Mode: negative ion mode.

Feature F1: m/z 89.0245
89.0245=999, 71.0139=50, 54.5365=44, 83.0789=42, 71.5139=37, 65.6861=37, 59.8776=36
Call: Mass differences fit H2O to 71.0139. Composition C3H5O3-; not identified further. A better scan would help confirm this. Retention 275 s. Energy setting: 57.

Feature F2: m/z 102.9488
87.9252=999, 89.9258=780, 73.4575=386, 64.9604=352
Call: Reads as inorganic or metal-containing ion. A better scan would help confirm this. Retention 277 s. Energy setting: 57.

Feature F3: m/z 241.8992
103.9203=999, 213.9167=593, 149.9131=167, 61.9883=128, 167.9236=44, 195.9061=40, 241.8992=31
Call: Reads as inorganic or metal-containing ion. Retention 278 s. Energy setting: 57.

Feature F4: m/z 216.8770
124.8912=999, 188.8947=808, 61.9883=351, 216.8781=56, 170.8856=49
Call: Reads as inorganic or metal-containing ion. Retention 279 s. Energy setting: 57.

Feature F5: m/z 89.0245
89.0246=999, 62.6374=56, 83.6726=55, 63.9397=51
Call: Composition C3H5O3-; not identified further. A better scan would help confirm this. Retention 280 s. Energy setting: 57.

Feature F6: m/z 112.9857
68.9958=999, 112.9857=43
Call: Mass differences fit CO2 to 68.9958. [M-H]- of C2HF3O2, probably Trifluoroacetic acid, O=C(O)C(F)(F)F. A better scan would help confirm this. Retention 273 s. Energy setting: 57.
Chance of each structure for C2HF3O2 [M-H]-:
Trifluoroacetic acid, O=C(O)C(F)(F)F, p=76%
other, p=24%

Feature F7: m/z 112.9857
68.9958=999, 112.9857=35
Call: Mass differences fit CO2 to 68.9958. [M-H]- of C2HF3O2, probably Trifluoroacetic acid, O=C(O)C(F)(F)F. A better scan would help confirm this. Retention 278 s. Energy setting: 57.
Chance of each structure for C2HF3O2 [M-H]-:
Trifluoroacetic acid, O=C(O)C(F)(F)F, p=76%
other, p=24%

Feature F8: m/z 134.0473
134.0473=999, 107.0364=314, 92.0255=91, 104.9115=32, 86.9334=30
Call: Mass differences fit HCN to 107.0364. [M-H]- of C5H5N5; best candidate, uncertain: Adenine, Nc1nc[nH]c2ncnc1-2. Retention 273 s. Energy setting: 57.
Chance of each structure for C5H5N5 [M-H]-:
Adenine, Nc1nc[nH]c2ncnc1-2, p=60%
1H-Pyrazolo[3,4-d]pyrimidin-4-amine, Nc1ncnc2[nH]ncc12, p=4%
other, p=36%

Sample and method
Species named by the depositors: Eggerthella lenta
Mass spectrometer: Thermo Q Exactive HF hybrid Orbitrap
Sample: chromatography: HILIC; ACQUITY UPLC BEH Amide (150 x 2.1mm,1.7um); material: Bacterial culture supernatant; strain: c; arg group: R; time point: TP3; sample: R_c_TP3i_3
Study: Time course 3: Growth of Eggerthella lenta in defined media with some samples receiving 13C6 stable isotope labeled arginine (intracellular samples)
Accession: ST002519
